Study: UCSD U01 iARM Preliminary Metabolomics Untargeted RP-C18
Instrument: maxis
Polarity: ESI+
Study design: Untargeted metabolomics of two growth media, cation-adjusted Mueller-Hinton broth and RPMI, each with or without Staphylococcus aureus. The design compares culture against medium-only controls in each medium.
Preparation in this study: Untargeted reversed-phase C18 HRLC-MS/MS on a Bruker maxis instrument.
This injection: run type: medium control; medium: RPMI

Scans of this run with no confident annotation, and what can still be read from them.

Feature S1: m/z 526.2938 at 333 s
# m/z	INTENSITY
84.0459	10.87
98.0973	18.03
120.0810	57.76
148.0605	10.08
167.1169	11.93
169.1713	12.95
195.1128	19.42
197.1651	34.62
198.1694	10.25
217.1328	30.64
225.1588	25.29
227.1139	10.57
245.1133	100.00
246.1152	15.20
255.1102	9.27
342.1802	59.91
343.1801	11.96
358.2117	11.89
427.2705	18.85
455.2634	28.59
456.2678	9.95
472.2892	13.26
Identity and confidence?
Small ions: 169.1713 C10H21N2+, 98.0973 C6H12N+, 84.0459 C4H6NO+. No formula scored well. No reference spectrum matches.

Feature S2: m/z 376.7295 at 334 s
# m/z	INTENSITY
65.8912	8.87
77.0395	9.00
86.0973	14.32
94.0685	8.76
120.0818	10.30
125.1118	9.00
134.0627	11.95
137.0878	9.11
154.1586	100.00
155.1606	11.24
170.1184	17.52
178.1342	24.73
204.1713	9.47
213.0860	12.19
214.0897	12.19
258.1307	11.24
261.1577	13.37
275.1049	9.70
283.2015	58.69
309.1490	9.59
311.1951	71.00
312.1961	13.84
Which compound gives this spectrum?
Small ions: 154.1586 C10H20N+, 86.0973 C5H12N+. No formula scored well. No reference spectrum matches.

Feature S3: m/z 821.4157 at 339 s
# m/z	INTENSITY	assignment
155.0845	16.21	C12H11+
185.0921	24.71
211.1854	12.07
213.0868	14.38
229.1500	16.80
239.1757	17.66
245.1275	13.90
252.1341	13.02
327.1629	23.55
337.2217	25.68
344.1791	35.33
365.2191	21.62
366.2155	11.77
429.2088	43.82
457.2049	32.62
577.2917	18.82
583.3181	11.97
588.3025	13.22
775.3991	11.77
793.4217	44.87	C40H57N8O9+ (CO lost)
794.4226	27.12
821.4158	100.00	C41H57N8O10+ (precursor)
What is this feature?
Likely formula C41H56N8O10 ([M+H]+, ion C41H57N8O10+). This scan alone may not settle the call.

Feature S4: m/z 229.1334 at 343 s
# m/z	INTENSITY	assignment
91.0546	3.82
107.0606	5.32	C6H7N2+ (C8H10O lost)
109.0766	3.42
115.0552	4.76	C9H7+ (C5H10N2O lost)
120.0813	4.35	C8H10N+ (C6H7NO lost)
130.0656	11.86	C9H8N+ (C5H9NO lost)
131.0724	5.34
132.0801	8.41	C9H10N+ (C5H7NO lost)
136.0633	14.84
137.0709	10.96	C7H9N2O+ (piece *c1cnc(C(C)C)c(=O)[nH]1)
151.0846	3.20
159.0918	19.90	C10H11N2+ (C4H6O lost)
170.0949	2.45
171.0919	8.20	C11H11N2+ (C3H6O lost)
185.1077	15.72	C12H13N2+ (C2H4O lost)
186.1143	5.40
187.0854	3.24
199.0847	5.01
213.1016	39.89	C13H13N2O+ (CH4 lost)
214.1098	100.00
215.1131	17.47
229.1329	37.21	C14H17N2O+ (precursor)
What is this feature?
[M+H]+ of C14H16N2O, probably Aureusimine B, CC(C)c1ncc(Cc2ccccc2)[nH]c1=O.
Structure candidates for C14H16N2O [M+H]+, most likely first: Aureusimine B, CC(C)c1ncc(Cc2ccccc2)[nH]c1=O (71%) | other (29%)

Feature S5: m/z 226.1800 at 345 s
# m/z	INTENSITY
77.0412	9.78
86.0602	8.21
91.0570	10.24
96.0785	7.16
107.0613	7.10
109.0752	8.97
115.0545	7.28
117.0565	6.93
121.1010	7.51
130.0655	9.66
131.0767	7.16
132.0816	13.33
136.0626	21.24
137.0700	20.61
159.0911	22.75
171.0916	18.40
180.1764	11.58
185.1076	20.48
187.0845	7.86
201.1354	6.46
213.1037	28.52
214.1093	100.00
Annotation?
Ion formula probably C13H24NO2+. Some main peaks are unassigned, so the spectrum may be mixed.

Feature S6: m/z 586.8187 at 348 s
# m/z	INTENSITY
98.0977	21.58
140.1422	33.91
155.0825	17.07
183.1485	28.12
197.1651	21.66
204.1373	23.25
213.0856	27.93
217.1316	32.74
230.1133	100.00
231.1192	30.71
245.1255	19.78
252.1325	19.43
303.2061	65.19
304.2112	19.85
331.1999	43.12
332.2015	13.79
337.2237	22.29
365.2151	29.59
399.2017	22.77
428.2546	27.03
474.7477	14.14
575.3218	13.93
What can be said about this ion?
Small ions: 140.1422 C9H18N+, 98.0977 C6H12N+. No formula scored well. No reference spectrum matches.

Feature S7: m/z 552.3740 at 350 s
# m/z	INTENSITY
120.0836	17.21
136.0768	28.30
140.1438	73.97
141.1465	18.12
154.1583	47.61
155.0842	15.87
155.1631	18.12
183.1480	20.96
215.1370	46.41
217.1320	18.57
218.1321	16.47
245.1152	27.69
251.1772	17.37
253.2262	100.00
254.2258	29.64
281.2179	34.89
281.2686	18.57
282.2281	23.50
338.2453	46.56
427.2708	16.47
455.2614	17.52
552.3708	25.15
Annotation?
Small ions: 154.1583 C10H20N+, 140.1438 C9H18N+. No formula scored well. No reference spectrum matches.

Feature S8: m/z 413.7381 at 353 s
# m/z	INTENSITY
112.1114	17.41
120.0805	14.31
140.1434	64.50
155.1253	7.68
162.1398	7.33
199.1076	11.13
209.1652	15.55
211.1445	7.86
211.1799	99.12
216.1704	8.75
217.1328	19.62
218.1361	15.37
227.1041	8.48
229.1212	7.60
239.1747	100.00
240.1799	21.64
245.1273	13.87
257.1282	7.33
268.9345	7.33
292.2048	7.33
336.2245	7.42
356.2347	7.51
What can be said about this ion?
Small ions: 140.1434 C9H18N+, 112.1114 C7H14N+. No formula scored well. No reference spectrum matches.

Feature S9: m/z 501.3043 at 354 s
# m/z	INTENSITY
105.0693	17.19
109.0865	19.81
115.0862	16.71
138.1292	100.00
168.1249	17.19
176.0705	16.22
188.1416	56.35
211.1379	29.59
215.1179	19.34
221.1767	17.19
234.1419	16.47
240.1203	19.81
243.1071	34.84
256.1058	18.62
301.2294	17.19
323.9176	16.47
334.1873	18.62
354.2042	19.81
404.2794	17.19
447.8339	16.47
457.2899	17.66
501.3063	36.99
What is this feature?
Small ions: 138.1292 C9H16N+, 115.0862 C5H11N2O+. No formula scored well. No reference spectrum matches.

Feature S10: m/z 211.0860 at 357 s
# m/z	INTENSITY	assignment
83.0606	6.39
95.0583	5.91
115.0569	18.69
137.0902	5.51
139.9445	5.35
140.0504	11.74	C10H6N+ (C3H5NO lost)
140.9316	5.91
150.0673	5.91
151.0396	5.83
154.0772	5.91
158.0501	6.15
166.0659	7.67	C12H8N+ (CH3NO lost)
167.0616	22.92	C11H7N2+ (C2H4O lost)
169.0759	82.42	C11H9N2+ (C2H2O lost)
170.0783	10.86
172.0839	5.43
185.0695	10.46	C11H9N2O+ (C2H2 lost)
186.9292	7.67
192.0665	14.45
193.0755	100.00	C13H9N2+ (H2O lost)
194.0737	17.65
211.0872	63.67	C13H11N2O+ (precursor)
Annotation?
[M+H]+ of C13H10N2O, probably 1-acetyl beta carboline, CC(=O)c1nccc2c1[nH]c1ccccc12.
Structure candidates for C13H10N2O [M+H]+, most likely first: 1-acetyl beta carboline, CC(=O)c1nccc2c1[nH]c1ccccc12 (88%) | other (12%)

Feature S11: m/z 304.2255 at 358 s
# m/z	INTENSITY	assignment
87.9590	7.07
118.0653	7.82	C8H8N+ (C11H22O2 lost)
122.0973	7.39	C8H12N+ (C11H18O2 lost)
132.0812	19.35	C9H10N+ (C10H20O2 lost)
146.0963	9.45	C10H12N+ (C9H18O2 lost)
147.1070	7.17
175.1360	11.30
188.1446	9.56	C13H18N+ (C6H12O2 lost)
190.1584	59.57	C13H20N+ (C6H10O2 lost)
191.1594	16.31
192.1759	23.16	C13H22N+ (C6H8O2 lost)
195.0900	7.71
204.1732	8.91	C14H22N+ (C5H8O2 lost)
205.0529	8.04
218.1185	7.28	C13H16NO2+ (C6H14 lost)
219.1149	7.82
228.1548	8.48
228.1808	11.19
246.1477	22.17	C15H20NO2+ (C4H10 lost)
262.1482	10.54
289.1174	7.50
304.2250	100.00	C19H30NO2+ (precursor)
Best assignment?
Ion formula probably C19H30NO2+.

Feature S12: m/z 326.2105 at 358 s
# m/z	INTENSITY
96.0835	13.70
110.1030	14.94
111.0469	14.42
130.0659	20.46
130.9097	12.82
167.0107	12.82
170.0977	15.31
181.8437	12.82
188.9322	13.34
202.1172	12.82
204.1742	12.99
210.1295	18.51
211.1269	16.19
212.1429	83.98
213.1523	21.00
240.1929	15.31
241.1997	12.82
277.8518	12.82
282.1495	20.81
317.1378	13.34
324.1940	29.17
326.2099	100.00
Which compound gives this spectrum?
Formula candidates: C21H28NO2+ (47% of fragment height). Top candidate: [M+H]+ of C21H27NO2. If C21H28NO2+: fragments: 282.1495 C18H20NO2+, 212.1429 C15H18N+, 210.1295 C15H16N+, 204.1742 C14H22N+, 170.0977 C12H12N+, 130.0659 C9H8N+. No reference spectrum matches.

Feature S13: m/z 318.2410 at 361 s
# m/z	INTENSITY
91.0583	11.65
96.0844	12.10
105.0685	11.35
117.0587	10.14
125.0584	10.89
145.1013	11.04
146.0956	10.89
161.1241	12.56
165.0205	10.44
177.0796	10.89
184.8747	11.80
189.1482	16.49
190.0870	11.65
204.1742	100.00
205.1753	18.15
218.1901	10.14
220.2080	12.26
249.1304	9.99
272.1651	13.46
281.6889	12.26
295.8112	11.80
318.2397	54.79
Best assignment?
Formula candidates: C20H32NO2+ (57% of fragment height). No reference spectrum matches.

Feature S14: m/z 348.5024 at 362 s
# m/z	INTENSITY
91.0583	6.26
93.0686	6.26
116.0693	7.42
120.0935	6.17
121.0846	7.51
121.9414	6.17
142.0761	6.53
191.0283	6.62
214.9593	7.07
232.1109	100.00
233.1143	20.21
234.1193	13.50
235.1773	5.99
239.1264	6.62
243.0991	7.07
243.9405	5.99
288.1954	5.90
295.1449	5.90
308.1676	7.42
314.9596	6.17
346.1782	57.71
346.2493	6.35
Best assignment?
Small ions: 121.0846 C5H13O3+, 116.0693 C5H10NO2+. No formula scored well. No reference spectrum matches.

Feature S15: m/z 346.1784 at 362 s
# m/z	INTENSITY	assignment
97.9896	3.52
98.9899	4.21
107.0490	3.68
109.1073	3.58
112.1095	4.89
133.0886	3.79
144.0782	4.05
145.1013	3.63
152.9856	3.68
180.2175	4.84
209.0777	3.63
215.0847	3.63
224.9205	3.89
232.1108	100.00	C17H14N+ (C6H10O2 lost)
233.1136	20.68
234.1142	3.89
234.1541	3.95
234.1846	4.21
241.0207	3.63
258.1285	4.00
290.1180	5.89	C19H16NO2+ (C4H8 lost)
346.1780	72.31	C23H24NO2+ (precursor)
Identity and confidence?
Ion formula probably C23H24NO2+. This scan alone may not settle the call.

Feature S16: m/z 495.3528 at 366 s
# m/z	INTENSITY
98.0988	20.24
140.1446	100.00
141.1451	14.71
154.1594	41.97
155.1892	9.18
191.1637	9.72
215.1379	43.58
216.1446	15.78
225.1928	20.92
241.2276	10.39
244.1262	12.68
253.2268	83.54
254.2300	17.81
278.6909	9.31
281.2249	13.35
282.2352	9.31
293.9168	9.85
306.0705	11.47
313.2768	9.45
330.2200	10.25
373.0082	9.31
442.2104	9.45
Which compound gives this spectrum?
Small ions: 154.1594 C10H20N+, 140.1446 C9H18N+. No formula scored well. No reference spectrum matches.

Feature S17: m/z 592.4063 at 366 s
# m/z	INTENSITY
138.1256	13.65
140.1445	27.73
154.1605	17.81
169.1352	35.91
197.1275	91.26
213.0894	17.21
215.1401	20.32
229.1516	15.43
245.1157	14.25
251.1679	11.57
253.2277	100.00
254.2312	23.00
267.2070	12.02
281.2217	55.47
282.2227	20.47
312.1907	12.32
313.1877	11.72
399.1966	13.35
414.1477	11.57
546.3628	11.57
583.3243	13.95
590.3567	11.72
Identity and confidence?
Neutral losses: C2H6O to 546.3628. Small ions: 154.1605 C10H20N+, 140.1445 C9H18N+. No formula scored well. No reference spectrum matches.

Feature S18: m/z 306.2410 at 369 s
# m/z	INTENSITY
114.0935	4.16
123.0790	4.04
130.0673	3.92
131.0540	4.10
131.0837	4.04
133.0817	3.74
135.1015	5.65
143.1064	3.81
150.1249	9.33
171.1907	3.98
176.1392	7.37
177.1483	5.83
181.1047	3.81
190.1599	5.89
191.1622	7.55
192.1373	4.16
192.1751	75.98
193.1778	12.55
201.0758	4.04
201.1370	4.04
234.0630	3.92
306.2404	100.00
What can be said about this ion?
Small ions: 135.1015 C6H15O3+, 114.0935 C6H12NO+. Formula candidates: C19H32NO2+ (37% of fragment height). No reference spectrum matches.

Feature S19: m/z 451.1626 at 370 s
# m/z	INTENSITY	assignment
83.0511	7.98	C5H7O+
117.0098	30.74
135.0197	15.70	C4H8O3P+
147.0208	14.92	C5H8O3P+
165.0312	37.40	C5H10O4P+
175.0152	92.04	C6H8O4P+
181.0262	23.16	C5H10O5P+
193.0272	7.78
231.0793	16.81
232.0750	7.46
275.0669	26.88
313.1222	12.10	C15H22O5P+ (C4H11O3P lost)
321.0272	25.63	C11H15O7P2+ (C8H18O lost)
331.1282	100.00
332.1322	21.33
333.1310	7.65
339.0378	19.03	C11H17O8P2+ (C8H16 lost)
347.0770	7.59
377.0913	24.19	C15H23O7P2+ (C4H10O lost)
378.0957	7.65
387.1907	14.39
395.1014	49.39	C15H25O8P2+ (C4H8 lost)
Best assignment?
Ion formula probably C19H33O8P2+.

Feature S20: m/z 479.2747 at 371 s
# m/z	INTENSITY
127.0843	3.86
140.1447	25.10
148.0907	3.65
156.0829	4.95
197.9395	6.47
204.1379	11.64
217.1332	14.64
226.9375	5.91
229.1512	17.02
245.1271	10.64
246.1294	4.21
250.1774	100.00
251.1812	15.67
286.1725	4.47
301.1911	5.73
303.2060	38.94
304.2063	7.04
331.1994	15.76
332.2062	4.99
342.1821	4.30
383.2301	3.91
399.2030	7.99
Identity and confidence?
Small ions: 140.1447 C9H18N+. Formula candidates: C25H39N2O7+ (87% of fragment height). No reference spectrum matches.

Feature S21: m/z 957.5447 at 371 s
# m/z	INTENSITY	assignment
140.1438	8.50	C9H18N+
217.1363	11.99	C13H17N2O+
229.1522	30.81
286.1738	11.99	C8H24N5O6+
302.1591	6.16
303.2067	39.45
331.2000	47.12
332.2037	16.30
337.2280	5.49
383.2283	100.00
383.2797	7.50
384.2287	21.36
399.2010	9.46
428.2523	15.33
530.2976	5.16
547.3266	8.70
575.3196	27.51
576.3174	12.18
627.3516	43.53
628.3560	14.76
729.3846	5.69
957.5451	19.73	C51H73N8O10+ (precursor)
Annotation?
Likely formula C51H72N8O10 ([M+H]+, ion C51H73N8O10+).

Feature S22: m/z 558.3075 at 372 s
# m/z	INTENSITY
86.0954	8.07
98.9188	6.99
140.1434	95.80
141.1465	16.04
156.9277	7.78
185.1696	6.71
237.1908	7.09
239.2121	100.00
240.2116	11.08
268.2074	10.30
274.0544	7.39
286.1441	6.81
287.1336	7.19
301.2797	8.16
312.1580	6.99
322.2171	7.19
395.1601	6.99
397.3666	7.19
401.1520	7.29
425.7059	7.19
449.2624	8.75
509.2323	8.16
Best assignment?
Small ions: 140.1434 C9H18N+, 86.0954 C5H12N+. No formula scored well. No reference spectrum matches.
